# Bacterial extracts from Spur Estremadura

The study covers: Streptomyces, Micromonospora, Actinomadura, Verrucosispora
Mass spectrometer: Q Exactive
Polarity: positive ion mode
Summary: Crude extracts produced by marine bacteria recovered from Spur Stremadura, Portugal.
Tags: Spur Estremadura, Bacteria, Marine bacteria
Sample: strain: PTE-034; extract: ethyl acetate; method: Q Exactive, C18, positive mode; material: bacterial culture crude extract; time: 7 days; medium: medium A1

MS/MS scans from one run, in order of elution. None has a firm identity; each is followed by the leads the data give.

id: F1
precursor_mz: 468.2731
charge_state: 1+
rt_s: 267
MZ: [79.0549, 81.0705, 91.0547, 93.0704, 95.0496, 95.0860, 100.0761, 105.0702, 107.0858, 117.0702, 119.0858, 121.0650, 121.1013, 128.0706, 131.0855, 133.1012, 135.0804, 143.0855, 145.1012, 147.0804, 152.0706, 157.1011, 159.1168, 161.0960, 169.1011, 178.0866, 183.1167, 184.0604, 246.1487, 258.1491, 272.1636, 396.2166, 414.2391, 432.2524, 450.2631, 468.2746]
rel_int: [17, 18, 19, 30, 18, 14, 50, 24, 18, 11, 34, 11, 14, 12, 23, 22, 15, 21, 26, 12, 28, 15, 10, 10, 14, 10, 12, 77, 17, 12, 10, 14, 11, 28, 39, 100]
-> Best ion formula, uncertain: C28H38NO5+. A better scan would help confirm this.
Peak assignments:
  468.2746 precursor
  450.2631 C28H36NO4+ loss of H2O
  432.2524 C28H34NO3+ loss of 2 H2O
  414.2391 C25H34O5+•
  396.2166 C24H30NO4+ loss of C4H8O
  272.1636 C17H22NO2+
  258.1491 C16H20NO2+
  246.1487 C15H20NO2+
  184.0604 C8H10NO4+
  183.1167 C14H15+
  178.0866 C10H12NO2+
  169.1011 C13H13+
  161.0960 C11H13O+
  159.1168 C12H15+
  157.1011 C12H13+
  152.0706 C8H10NO2+
  147.0804 C10H11O+
  145.1012 C11H13+
  143.0855 C11H11+
  135.0804 C9H11O+
  133.1012 C10H13+
  131.0855 C10H11+
  128.0706 C6H10NO2+
  121.1013 C9H13+
  121.0650 C8H9O+
  119.0858 C9H11+
  117.0702 C9H9+
  107.0858 C8H11+
  105.0702 C8H9+
  100.0761 C5H10NO+
  95.0860 C7H11+
  95.0496 C6H7O+
  93.0704 C7H9+
  91.0547 C7H7+
  81.0705 C6H9+
  79.0549 C6H7+

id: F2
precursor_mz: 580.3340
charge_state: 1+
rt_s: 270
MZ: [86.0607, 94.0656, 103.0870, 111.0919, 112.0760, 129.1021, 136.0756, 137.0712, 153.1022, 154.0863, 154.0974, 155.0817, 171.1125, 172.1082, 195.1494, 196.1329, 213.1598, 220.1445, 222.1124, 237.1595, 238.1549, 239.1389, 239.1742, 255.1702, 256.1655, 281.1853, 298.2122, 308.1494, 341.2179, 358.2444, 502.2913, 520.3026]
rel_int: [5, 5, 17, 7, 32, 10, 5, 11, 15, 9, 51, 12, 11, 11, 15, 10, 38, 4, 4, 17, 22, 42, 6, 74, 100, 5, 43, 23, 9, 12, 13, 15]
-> Fragments with one fitting formula: 154.0974 C7H12N3O+, 111.0919 C6H11N2+, 103.0870 C4H11N2O+, 94.0656 C6H8N+.

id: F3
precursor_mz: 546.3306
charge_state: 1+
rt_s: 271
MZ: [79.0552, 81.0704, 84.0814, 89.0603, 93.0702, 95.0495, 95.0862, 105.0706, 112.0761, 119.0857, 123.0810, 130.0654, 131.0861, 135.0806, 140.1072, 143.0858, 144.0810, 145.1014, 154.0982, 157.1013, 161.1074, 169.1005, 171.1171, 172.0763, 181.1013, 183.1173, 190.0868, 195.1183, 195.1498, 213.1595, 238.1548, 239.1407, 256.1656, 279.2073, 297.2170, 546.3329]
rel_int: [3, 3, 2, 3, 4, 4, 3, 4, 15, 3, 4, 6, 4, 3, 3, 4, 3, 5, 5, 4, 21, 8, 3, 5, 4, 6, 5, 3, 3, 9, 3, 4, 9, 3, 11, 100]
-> Fragments with one fitting formula: 171.1171 C13H15+, 161.1074 C10H13N2+, 157.1013 C12H13+, 145.1014 C11H13+, 144.0810 C10H10N+, 143.0858 C11H11+, 131.0861 C10H11+, 130.0654 C9H8N+, 123.0810 C8H11O+, 119.0857 C9H11+, 105.0706 C8H9+, 95.0862 C7H11+, 95.0495 C6H7O+, 93.0702 C7H9+, 89.0603 C4H9O2+, 84.0814 C5H10N+, 81.0704 C6H9+, 79.0552 C6H7+. Commonly read as 130.0654 (indole methylene), though other structures fit.

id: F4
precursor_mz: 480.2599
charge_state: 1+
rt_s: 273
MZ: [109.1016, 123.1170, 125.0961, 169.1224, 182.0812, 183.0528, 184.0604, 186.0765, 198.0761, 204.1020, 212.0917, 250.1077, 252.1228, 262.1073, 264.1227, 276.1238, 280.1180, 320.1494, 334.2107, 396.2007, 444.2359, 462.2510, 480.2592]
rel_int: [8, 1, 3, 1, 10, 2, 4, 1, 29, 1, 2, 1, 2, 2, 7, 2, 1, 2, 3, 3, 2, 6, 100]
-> Best ion formula, uncertain: C26H34N5O4+. A better scan would help confirm this.
Peak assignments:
  480.2592 precursor
  462.2510 C26H32N5O3+ loss of H2O
  320.1494 C18H18N5O+
  280.1180 C15H14N5O+
  264.1227 C14H18NO4+
  262.1073 C14H16NO4+
  252.1228 C13H18NO4+
  212.0917 C10H14NO4+
  204.1020 C12H14NO2+
  198.0761 C9H12NO4+
  184.0604 C8H10NO4+
  182.0812 C9H12NO3+
  169.1224 C10H17O2+
  125.0961 C8H13O+
  123.1170 C9H15+
  109.1016 C8H13+

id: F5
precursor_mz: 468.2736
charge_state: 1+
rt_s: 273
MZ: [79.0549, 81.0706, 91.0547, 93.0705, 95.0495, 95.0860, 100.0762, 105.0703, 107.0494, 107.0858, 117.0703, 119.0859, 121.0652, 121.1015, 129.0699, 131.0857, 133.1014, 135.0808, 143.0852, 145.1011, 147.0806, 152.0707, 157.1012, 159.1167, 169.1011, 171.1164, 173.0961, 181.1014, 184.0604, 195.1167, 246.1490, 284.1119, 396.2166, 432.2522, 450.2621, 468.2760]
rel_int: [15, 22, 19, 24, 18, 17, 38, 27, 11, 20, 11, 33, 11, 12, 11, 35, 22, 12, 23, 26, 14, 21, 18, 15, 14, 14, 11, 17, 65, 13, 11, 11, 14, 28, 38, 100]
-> Composition C28H38NO5+; not identified further. A better scan would help confirm this.
Peak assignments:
  468.2760 precursor
  450.2621 C28H36NO4+ loss of H2O
  432.2522 C28H34NO3+ loss of 2 H2O
  396.2166 C24H30NO4+ loss of C4H8O
  246.1490 C15H20NO2+
  195.1167 C15H15+
  184.0604 C8H10NO4+
  181.1014 C14H13+
  173.0961 C12H13O+
  171.1164 C13H15+
  169.1011 C13H13+
  159.1167 C12H15+
  157.1012 C12H13+
  152.0707 C8H10NO2+
  147.0806 C10H11O+
  145.1011 C11H13+
  143.0852 C11H11+
  135.0808 C9H11O+
  133.1014 C10H13+
  131.0857 C10H11+
  129.0699 C10H9+
  121.1015 C9H13+
  121.0652 C8H9O+
  119.0859 C9H11+
  117.0703 C9H9+
  107.0858 C8H11+
  107.0494 C7H7O+
  105.0703 C8H9+
  100.0762 C5H10NO+
  95.0860 C7H11+
  95.0495 C6H7O+
  93.0705 C7H9+
  91.0547 C7H7+
  81.0706 C6H9+
  79.0549 C6H7+

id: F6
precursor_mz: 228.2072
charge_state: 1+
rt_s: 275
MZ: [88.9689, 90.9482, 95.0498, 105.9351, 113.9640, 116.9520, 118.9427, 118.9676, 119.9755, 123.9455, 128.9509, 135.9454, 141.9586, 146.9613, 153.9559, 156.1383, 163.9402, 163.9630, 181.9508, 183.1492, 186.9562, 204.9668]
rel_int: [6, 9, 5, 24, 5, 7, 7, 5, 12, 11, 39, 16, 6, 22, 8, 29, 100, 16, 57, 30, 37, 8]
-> Likely inorganic or metal-containing ion. A better scan would help confirm this.

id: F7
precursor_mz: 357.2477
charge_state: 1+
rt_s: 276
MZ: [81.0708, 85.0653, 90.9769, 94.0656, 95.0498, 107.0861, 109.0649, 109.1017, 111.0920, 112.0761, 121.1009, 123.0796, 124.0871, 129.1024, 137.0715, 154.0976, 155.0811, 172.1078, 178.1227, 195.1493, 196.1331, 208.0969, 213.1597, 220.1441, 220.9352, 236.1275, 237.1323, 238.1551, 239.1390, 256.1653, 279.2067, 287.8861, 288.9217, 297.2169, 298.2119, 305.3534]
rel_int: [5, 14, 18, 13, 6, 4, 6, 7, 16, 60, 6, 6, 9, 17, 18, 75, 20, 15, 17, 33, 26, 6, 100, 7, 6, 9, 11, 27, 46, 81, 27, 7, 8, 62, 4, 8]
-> C17H33N4O4+; most likely C17H32N4O4 as [M+H]+. No structure assigned.
Peak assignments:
  298.2119 C15H28N3O3+ loss of C2H5NO
  297.2169 C16H29N2O3+ loss of CH4N2O
  279.2067 C16H27N2O2+ loss of CH6N2O2
  256.1653 C12H22N3O3+
  239.1390 C12H19N2O3+
  238.1551 C12H20N3O2+
  213.1597 C11H21N2O2+
  196.1331 C11H18NO2+
  195.1493 C11H19N2O+
  178.1227 C11H16NO+
  172.1078 C7H14N3O2+
  155.0811 C7H11N2O2+
  154.0976 C7H12N3O+
  137.0715 C7H9N2O+
  129.1024 C6H13N2O+
  124.0871 C6H10N3+
  121.1009 C9H13+
  112.0761 C6H10NO+
  111.0920 C6H11N2+
  109.1017 C8H13+
  109.0649 C7H9O+
  107.0861 C8H11+
  95.0498 C6H7O+
  94.0656 C6H8N+
  85.0653 C5H9O+
  81.0708 C6H9+

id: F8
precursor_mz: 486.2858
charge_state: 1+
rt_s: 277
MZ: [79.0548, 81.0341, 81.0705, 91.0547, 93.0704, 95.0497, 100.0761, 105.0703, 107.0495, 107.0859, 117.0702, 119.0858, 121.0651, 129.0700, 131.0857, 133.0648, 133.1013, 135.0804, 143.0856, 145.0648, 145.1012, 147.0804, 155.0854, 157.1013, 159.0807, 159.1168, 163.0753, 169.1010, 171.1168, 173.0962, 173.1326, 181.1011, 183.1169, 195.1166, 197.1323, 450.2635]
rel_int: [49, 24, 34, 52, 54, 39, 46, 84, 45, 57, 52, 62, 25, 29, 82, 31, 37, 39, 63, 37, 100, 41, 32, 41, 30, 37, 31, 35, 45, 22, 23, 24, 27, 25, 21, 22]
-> C28H40NO6+; most likely C28H39NO6 as [M+H]+. No structure assigned.
Peak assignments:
  450.2635 C28H36NO4+ loss of 2 H2O
  197.1323 C15H17+
  195.1166 C15H15+
  183.1169 C14H15+
  181.1011 C14H13+
  173.1326 C13H17+
  173.0962 C12H13O+
  171.1168 C13H15+
  169.1010 C13H13+
  163.0753 C10H11O2+
  159.1168 C12H15+
  159.0807 C11H11O+
  157.1013 C12H13+
  155.0854 C12H11+
  147.0804 C10H11O+
  145.1012 C11H13+
  145.0648 C10H9O+
  143.0856 C11H11+
  135.0804 C9H11O+
  133.1013 C10H13+
  133.0648 C9H9O+
  131.0857 C10H11+
  129.0700 C10H9+
  121.0651 C8H9O+
  119.0858 C9H11+
  117.0702 C9H9+
  107.0859 C8H11+
  107.0495 C7H7O+
  105.0703 C8H9+
  100.0761 C5H10NO+
  95.0497 C6H7O+
  93.0704 C7H9+
  91.0547 C7H7+
  81.0705 C6H9+
  81.0341 C5H5O+
  79.0548 C6H7+

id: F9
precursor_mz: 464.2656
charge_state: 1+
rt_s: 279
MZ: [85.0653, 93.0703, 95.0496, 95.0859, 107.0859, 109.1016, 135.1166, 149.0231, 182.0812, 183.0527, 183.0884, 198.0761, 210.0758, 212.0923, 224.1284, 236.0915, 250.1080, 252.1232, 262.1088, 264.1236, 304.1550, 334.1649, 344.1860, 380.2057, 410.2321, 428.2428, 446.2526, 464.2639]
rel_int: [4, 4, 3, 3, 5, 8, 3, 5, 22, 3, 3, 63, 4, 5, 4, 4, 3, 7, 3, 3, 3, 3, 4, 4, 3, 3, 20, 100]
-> Best ion formula, uncertain: C25H38NO7+.
Peak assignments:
  464.2639 precursor
  446.2526 C25H36NO6+ loss of H2O
  428.2428 C25H34NO5+ loss of 2 H2O
  410.2321 C25H32NO4+ loss of 3 H2O
  380.2057 C20H30NO6+ loss of C5H8O
  344.1860 C20H26NO4+
  334.1649 C18H24NO5+
  304.1550 C17H22NO4+
  264.1236 C14H18NO4+
  262.1088 C14H16NO4+
  252.1232 C13H18NO4+
  250.1080 C13H16NO4+
  236.0915 C12H14NO4+
  224.1284 C12H18NO3+
  212.0923 C10H14NO4+
  210.0758 C10H12NO4+
  198.0761 C9H12NO4+
  182.0812 C9H12NO3+
  149.0231 C8H5O3+
  135.1166 C10H15+
  109.1016 C8H13+
  107.0859 C8H11+
  95.0859 C7H11+
  95.0496 C6H7O+
  93.0703 C7H9+
  85.0653 C5H9O+

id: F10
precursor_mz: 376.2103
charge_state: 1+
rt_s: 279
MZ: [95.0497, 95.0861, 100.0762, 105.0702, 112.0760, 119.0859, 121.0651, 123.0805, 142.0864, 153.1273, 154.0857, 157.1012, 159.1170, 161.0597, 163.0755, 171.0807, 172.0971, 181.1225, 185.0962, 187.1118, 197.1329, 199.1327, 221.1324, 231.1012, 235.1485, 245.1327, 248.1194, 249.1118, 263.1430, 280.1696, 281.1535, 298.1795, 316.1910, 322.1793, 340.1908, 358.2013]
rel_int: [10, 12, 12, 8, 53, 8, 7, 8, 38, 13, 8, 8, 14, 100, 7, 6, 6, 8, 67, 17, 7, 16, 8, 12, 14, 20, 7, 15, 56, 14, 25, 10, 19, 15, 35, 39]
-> Neutral losses: H2O to 358.2013, 2 H2O to 340.1908, 3 H2O to 322.1793. Ranked ion formulas (unconfirmed): C21H30NO5+ 0.76. Top candidate: [M+H]+ of C21H29NO5. Assuming C21H30NO5+: assigned ions: 358.2013 C21H28NO4+, 340.1908 C21H26NO3+, 322.1793 C21H24NO2+, 316.1910 C19H26NO3+, 298.1795 C19H24NO2+, 281.1535 C19H21O2+, 280.1696 C19H22NO+, 263.1430 C19H19O+, 249.1118 C14H17O4+, 245.1327 C19H17+, 235.1485 C18H19+, 231.1012 C14H15O3+, 199.1327 C11H19O3+, 197.1329 C15H17+, 187.1118 C13H15O+, 185.0962 C13H13O+, 181.1225 C11H17O2+, 172.0971 C8H14NO3+, 171.0807 C12H11O+, 163.0755 C10H11O2+, 161.0597 C10H9O2+, 159.1170 C12H15+, 157.1012 C12H13+, 154.0857 C8H12NO2+, 153.1273 C10H17O+, 142.0864 C7H12NO2+, 123.0805 C8H11O+, 121.0651 C8H9O+, 119.0859 C9H11+, 112.0760 C6H10NO+, 105.0702 C8H9+, 100.0762 C5H10NO+, 95.0861 C7H11+, 95.0497 C6H7O+.

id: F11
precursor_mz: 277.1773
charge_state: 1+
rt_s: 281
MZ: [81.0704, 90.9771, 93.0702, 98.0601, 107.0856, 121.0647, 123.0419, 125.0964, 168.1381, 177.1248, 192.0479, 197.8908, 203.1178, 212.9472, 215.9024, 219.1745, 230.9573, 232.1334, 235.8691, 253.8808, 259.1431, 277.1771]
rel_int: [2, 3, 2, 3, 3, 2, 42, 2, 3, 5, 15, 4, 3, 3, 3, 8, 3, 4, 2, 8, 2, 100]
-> Best ion formula, uncertain: C15H26NaO3+.
Peak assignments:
  277.1771 precursor
  219.1745 C15H23O+ loss of H3NaO2
  177.1248 C10H18NaO+
  125.0964 C8H13O+
  123.0419 C5H8NaO2+
  121.0647 C8H9O+
  107.0856 C8H11+
  93.0702 C7H9+
  81.0704 C6H9+

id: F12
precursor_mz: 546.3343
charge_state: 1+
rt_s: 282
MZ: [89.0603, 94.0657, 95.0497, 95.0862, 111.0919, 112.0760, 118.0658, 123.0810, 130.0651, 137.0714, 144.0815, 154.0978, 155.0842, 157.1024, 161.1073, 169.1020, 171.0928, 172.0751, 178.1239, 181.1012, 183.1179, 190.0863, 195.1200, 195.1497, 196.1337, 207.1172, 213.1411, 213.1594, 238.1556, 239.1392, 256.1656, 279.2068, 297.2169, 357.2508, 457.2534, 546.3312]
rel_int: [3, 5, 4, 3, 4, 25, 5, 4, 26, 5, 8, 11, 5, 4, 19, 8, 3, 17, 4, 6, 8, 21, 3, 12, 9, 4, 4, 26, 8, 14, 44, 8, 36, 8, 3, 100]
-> Fragments with one fitting formula: 169.1020 C13H13+, 161.1073 C10H13N2+, 157.1024 C12H13+, 144.0815 C10H10N+, 130.0651 C9H8N+, 123.0810 C8H11O+, 118.0658 C8H8N+, 111.0919 C6H11N2+, 95.0862 C7H11+, 95.0497 C6H7O+, 94.0657 C6H8N+, 89.0603 C4H9O2+. Commonly read as 130.0651 (indole methylene), though other structures fit.

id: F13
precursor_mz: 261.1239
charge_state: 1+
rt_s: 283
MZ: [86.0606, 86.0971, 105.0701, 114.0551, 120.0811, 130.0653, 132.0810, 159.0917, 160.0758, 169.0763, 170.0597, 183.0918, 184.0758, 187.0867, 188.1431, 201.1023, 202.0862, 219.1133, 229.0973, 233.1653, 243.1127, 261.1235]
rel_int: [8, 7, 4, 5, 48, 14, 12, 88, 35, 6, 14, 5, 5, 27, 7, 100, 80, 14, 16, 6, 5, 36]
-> [M+H]+ of C14H16N2O3; best candidate, uncertain: methyl (2S)-2-acetamido-3-(1H-indol-3-yl)propanoate, COC(=O)C(Cc1c[nH]c2ccccc12)NC(C)=O. Likely class: Carboxylic acids and derivatives.
Peak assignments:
  261.1235 precursor
  243.1127 C14H15N2O2+ loss of H2O
  229.0973 C13H13N2O2+ loss of CH4O
  219.1133 C12H15N2O2+ loss of C2H2O
  202.0862 C12H12NO2+ loss of C2H5NO
  201.1023 C12H13N2O+ loss of C2H4O2
  187.0867 C11H11N2O+ loss of C3H6O2
  184.0758 C12H10NO+ loss of C2H7NO2
  183.0918 C12H11N2+ loss of C2H6O3
  170.0597 C11H8NO+ loss of C3H9NO2
  169.0763 C11H9N2+ loss of C3H8O3
  160.0758 C10H10NO+
  159.0917 C10H11N2+
  132.0810 C9H10N+
  130.0653 C9H8N+
  120.0811 C8H10N+
  114.0551 C5H8NO2+
  105.0701 C8H9+
  86.0971 C5H12N+
  86.0606 C4H8NO+
Structure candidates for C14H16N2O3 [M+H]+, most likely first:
  methyl (2S)-2-acetamido-3-(1H-indol-3-yl)propanoate, COC(=O)C(Cc1c[nH]c2ccccc12)NC(C)=O, p=0.65
  N-acetyl-N-[2-(5-hydroxy-1H-indol-3-yl)ethyl]acetamide, CC(=O)N(CCc1c[nH]c2ccc(O)cc12)C(C)=O, p=0.06
  something else, p=0.29

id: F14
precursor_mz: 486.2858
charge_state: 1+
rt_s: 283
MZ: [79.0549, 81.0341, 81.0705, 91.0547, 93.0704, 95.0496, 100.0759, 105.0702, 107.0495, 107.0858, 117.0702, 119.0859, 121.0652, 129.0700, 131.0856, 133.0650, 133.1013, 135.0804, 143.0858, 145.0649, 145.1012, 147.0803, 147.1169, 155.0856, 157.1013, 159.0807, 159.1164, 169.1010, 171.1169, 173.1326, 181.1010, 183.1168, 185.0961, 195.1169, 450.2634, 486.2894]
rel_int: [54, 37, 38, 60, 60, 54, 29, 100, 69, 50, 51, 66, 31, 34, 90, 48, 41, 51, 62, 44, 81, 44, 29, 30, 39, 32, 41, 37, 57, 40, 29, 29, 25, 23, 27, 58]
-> Neutral losses: 2 H2O to 450.2634. Ranked ion formulas (unconfirmed): C28H40NO6+ 0.74; C21H45NO9P+ 0.20. Assuming C28H40NO6+: fragments: 450.2634 C28H36NO4+, 195.1169 C15H15+, 185.0961 C13H13O+, 183.1168 C14H15+, 181.1010 C14H13+, 173.1326 C13H17+, 171.1169 C13H15+, 169.1010 C13H13+, 159.1164 C12H15+, 159.0807 C11H11O+, 157.1013 C12H13+, 155.0856 C12H11+, 147.1169 C11H15+, 147.0803 C10H11O+, 145.1012 C11H13+, 145.0649 C10H9O+, 143.0858 C11H11+, 135.0804 C9H11O+, 133.1013 C10H13+, 133.0650 C9H9O+, 131.0856 C10H11+, 129.0700 C10H9+, 121.0652 C8H9O+, 119.0859 C9H11+, 117.0702 C9H9+, 107.0858 C8H11+, 107.0495 C7H7O+, 105.0702 C8H9+, 100.0759 C5H10NO+, 95.0496 C6H7O+, 93.0704 C7H9+, 91.0547 C7H7+, 81.0705 C6H9+, 81.0341 C5H5O+, 79.0549 C6H7+.

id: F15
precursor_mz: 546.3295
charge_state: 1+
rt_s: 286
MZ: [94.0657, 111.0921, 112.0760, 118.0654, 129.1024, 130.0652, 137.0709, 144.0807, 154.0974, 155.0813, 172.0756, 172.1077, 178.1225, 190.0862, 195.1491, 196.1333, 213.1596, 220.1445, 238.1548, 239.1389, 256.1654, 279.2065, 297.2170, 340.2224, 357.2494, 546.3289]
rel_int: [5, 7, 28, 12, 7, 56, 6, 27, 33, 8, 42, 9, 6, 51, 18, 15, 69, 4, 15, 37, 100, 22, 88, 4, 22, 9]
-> Fragments with one fitting formula: 172.1077 C7H14N3O2+, 154.0974 C7H12N3O+, 144.0807 C10H10N+, 130.0652 C9H8N+, 118.0654 C8H8N+, 111.0921 C6H11N2+, 94.0657 C6H8N+. Commonly read as 130.0652 (indole methylene), though other structures fit.
